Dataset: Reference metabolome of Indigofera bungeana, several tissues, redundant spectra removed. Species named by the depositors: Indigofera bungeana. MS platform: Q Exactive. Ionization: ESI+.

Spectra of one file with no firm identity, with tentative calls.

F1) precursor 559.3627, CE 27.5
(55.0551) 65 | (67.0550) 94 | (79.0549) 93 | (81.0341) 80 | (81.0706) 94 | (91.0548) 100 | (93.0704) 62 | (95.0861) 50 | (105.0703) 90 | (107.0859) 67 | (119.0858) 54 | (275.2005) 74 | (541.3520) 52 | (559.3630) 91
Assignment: Precursor loses H2O to 541.3520. Tentative composition C33H51O7+. (p = 0.81)

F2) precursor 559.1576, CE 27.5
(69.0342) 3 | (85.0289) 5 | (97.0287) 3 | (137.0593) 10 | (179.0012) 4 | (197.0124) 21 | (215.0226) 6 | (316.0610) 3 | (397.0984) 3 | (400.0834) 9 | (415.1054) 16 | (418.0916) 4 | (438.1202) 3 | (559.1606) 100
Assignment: By mass alone: 97.0287 C5H5O2+, 85.0289 C4H5O2+. No confident formula. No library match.

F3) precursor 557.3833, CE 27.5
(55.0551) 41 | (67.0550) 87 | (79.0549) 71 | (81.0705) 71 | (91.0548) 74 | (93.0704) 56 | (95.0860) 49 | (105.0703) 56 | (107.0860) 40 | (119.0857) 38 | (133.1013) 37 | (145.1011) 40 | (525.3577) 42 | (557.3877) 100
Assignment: Precursor loses CH4O to 525.3577. By mass alone: 145.1011 C11H13+, 105.0703 C8H9+, 95.0860 C7H11+, 93.0704 C7H9+, 91.0548 C7H7+. Often a marker: 91.0548 (benzyl or tropylium); isomers are possible. No confident formula. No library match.

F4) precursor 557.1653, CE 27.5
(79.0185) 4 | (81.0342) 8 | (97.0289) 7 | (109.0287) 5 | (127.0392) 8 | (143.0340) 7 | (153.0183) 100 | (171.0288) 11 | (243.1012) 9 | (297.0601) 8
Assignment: [M+H]+ of C28H28O12; a weak lead is COc1ccc(C=Cc2cc(O)cc(OC3OC(COC(=O)c4cc(O)c(O)c(O)c4)C(O)C(O)C3O)c2)cc1 or something close to it. Class: Stilbenes. (p = 0.51).
Chance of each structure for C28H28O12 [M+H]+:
0.21 COc1ccc(C=Cc2cc(O)cc(OC3OC(COC(=O)c4cc(O)c(O)c(O)c4)C(O)C(O)C3O)c2)cc1
0.04 COc1cc(C=Cc2ccc(O)cc2)cc(OC2OC(COC(=O)c3cc(O)c(O)c(O)c3)C(O)C(O)C2O)c1 (in silico)
0.75 none of these

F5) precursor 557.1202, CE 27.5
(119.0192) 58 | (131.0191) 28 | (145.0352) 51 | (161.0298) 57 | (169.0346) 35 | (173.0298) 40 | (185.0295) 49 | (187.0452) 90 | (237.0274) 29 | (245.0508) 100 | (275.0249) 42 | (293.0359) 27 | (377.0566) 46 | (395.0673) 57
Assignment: Precursor loses C6H10O5 to 395.0673, C6H12O6 to 377.0566. No confident formula. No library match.

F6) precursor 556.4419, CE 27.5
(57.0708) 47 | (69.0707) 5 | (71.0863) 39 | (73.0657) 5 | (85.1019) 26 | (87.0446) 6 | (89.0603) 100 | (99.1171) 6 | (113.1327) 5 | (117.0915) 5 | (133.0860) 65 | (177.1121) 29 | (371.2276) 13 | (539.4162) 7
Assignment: Likely Octaethylene glycol monododecyl ether, CCCCCCCCCCCCOCCOCCOCCOCCOCCOCCOCCOCCO or a close isomer (C28H58O9, [M+NH4]+). Class: Organooxygen compounds. (p = 0.73).
Chance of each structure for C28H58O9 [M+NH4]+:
0.73 Octaethylene glycol monododecyl ether, CCCCCCCCCCCCOCCOCCOCCOCCOCCOCCOCCOCCO
0.27 none of these

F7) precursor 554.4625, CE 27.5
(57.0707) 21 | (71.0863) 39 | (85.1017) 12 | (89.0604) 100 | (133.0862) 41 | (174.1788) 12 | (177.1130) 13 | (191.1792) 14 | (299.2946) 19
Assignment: [M+NH4]+ of C29H60O8; a weak lead is CCCCCCCCCCCCCCCOCCOCCOCCOCCOCCOCCOCCO or something close to it. Class: Organooxygen compounds. (p = 0.62).
Chance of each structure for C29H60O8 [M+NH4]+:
0.62 CCCCCCCCCCCCCCCOCCOCCOCCOCCOCCOCCOCCO
0.38 none of these

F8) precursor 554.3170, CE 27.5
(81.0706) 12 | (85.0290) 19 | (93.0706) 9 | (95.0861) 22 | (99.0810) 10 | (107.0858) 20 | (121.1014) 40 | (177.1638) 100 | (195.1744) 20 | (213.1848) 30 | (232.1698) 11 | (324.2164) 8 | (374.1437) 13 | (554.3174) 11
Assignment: [M+NH4]+ of C25H44O12; a weak lead is CC1=C(CCC(C)OC2OC(CO)C(O)C(O)C2O)C(C)(C)CC(OC2OC(CO)C(O)C(O)C2O)C1 or something close to it. (p = 0.50)

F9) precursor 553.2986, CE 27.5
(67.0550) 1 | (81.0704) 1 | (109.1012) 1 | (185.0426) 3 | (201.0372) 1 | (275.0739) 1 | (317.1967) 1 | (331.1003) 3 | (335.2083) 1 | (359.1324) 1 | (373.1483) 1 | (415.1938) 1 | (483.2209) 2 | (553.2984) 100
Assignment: A weak lead: MGMG 18:3;O, C27H46O10, [M+Na]+. (p = 0.58)

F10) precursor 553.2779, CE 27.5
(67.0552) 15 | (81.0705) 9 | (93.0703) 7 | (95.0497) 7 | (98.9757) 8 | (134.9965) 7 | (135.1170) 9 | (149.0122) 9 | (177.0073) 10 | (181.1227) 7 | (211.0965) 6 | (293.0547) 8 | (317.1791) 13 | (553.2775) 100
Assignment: By mass alone: 135.1170 C10H15+, 93.0703 C7H9+. No confident formula. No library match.

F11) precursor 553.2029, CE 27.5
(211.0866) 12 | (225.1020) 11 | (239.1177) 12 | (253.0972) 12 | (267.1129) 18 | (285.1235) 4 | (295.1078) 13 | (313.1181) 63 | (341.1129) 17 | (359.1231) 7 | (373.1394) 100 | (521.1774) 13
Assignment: Precursor loses CH4O to 521.1774, C6H12O6 to 373.1394. Tentative formulas, best first: C25H33N2O12+ 0.62. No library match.

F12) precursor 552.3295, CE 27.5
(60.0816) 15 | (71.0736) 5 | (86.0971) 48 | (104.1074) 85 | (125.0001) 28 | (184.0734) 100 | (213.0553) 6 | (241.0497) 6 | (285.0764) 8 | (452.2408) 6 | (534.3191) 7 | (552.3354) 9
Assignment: A weak lead: LPC 18:2;O2, C26H50NO9P, [M+H]+. (p = 0.89)

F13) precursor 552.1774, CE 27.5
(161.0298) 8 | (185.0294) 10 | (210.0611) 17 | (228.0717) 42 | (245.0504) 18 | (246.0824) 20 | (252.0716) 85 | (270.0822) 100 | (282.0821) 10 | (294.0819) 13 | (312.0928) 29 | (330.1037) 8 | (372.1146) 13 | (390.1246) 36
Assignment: Precursor loses C6H10O5 to 390.1246, C6H12O6 to 372.1146, C12H20O10 to 228.0717. No confident formula. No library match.

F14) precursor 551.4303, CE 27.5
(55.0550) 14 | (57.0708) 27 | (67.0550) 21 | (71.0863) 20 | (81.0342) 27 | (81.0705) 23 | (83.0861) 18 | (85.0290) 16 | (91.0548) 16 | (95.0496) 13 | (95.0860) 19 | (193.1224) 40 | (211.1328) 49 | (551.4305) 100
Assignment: Tentative composition C33H59O6+.

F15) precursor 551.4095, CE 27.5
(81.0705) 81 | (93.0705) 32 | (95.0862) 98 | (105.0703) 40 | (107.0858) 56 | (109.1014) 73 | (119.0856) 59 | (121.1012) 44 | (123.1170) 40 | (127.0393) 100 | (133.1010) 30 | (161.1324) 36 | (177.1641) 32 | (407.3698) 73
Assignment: By mass alone: 127.0393 C6H7O3+, 121.1012 C9H13+, 119.0856 C9H11+, 109.1014 C8H13+, 107.0858 C8H11+. No confident formula. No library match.

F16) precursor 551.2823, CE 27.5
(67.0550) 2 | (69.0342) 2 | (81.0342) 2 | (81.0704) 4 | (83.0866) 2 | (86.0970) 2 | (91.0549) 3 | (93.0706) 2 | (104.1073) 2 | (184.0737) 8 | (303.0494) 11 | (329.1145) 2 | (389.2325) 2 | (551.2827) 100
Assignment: By mass alone: 104.1073 C5H14NO+. Often a marker: 104.1073 (choline); isomers are possible. No confident formula. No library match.

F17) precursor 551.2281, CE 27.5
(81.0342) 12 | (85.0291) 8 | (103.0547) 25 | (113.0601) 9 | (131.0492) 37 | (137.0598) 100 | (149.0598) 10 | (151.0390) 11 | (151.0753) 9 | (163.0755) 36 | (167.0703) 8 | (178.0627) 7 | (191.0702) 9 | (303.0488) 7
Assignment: Tentative composition C31H35O9+. (p = 0.51)

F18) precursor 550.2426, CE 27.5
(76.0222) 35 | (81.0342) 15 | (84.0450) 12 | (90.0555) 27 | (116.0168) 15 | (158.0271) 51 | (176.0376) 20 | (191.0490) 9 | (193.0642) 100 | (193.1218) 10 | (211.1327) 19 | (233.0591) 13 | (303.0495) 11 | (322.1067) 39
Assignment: By mass alone: 90.0555 C3H8NO2+. No confident formula. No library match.

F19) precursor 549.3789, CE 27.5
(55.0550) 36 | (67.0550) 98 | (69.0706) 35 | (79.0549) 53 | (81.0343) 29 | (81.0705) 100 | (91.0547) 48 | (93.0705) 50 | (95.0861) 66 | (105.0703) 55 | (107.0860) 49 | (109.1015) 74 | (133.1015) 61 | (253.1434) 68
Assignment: Tentative composition C32H53O7+.

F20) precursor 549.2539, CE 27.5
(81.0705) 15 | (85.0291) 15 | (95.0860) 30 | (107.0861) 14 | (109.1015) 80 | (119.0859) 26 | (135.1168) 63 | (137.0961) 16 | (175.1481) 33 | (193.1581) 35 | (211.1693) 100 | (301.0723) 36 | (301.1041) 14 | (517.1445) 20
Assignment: Likely formula C25H40O13 ([M+H]+, ion C25H41O13+). Class: Fatty Acyls. (p = 0.81)

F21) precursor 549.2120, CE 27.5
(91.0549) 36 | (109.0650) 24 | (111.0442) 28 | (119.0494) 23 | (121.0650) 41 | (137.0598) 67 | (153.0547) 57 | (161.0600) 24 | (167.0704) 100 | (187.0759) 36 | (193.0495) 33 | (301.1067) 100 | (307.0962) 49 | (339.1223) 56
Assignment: Tentative composition C31H33O9+. (p = 0.74)

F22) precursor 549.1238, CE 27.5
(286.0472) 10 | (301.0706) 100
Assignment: [M+H]+ of C25H24O14; a weak lead is COc1ccc(-c2coc3cc(OC4OC(COC(=O)CC(=O)O)C(O)C(O)C4O)cc(O)c3c2=O)cc1O or something close to it. Class: Isoflavonoids. (p = 0.52)

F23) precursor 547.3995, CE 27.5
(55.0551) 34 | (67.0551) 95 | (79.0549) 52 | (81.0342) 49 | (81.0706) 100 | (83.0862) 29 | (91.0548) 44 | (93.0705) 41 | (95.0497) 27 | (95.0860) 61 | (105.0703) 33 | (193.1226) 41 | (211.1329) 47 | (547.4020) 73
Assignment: Tentative composition C33H55O6+. (p = 0.85)

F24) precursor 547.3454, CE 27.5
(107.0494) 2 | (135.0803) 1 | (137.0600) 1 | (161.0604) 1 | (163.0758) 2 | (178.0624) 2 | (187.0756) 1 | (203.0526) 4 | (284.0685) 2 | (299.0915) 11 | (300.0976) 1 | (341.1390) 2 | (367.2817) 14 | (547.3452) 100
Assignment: Precursor loses C6H12O6 to 367.2817. By mass alone: 137.0600 C8H9O2+, 135.0803 C9H11O+, 107.0494 C7H7O+. No confident formula. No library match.

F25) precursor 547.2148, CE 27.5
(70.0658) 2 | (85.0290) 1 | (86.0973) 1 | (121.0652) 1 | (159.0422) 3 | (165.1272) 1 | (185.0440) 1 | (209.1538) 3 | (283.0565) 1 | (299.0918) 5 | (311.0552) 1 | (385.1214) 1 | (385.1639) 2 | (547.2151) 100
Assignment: By mass alone: 165.1272 C11H17O+, 121.0652 C8H9O+. No confident formula. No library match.

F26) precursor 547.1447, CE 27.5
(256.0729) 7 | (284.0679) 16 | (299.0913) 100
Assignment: [M+H]+ of C26H26O13; a weak lead is 6''-O-Malonylwistin, COc1ccc(-c2coc3cc(OC4OC(COC(=O)CC(=O)O)C(O)C(O)C4O)c(OC)cc3c2=O)cc1 or something close to it. (p = 0.60).
Chance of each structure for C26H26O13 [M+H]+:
0.60 6''-O-Malonylwistin, COc1ccc(-c2coc3cc(OC4OC(COC(=O)CC(=O)O)C(O)C(O)C4O)c(OC)cc3c2=O)cc1
0.40 none of these

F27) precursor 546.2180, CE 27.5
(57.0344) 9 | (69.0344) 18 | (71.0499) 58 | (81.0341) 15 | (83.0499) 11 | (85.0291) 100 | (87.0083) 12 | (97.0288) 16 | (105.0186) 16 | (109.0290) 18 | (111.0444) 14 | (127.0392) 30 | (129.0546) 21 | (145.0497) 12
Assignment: Likely formula C24H32O13 ([M+NH4]+, ion C24H36NO13+). (p = 0.78)

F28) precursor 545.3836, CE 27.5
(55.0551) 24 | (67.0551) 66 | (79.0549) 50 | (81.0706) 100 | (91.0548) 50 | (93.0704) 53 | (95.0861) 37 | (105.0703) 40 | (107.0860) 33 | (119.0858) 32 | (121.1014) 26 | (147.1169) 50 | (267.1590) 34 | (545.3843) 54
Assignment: Tentative composition C33H53O6+.

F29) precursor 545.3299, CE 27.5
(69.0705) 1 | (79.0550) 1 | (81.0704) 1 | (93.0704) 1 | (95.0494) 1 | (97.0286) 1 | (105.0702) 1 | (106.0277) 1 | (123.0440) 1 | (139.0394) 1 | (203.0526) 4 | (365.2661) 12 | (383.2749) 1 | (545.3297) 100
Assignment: Precursor loses C6H12O6 to 365.2661. Tentative composition C26H50NaO10+. (p = 0.66)
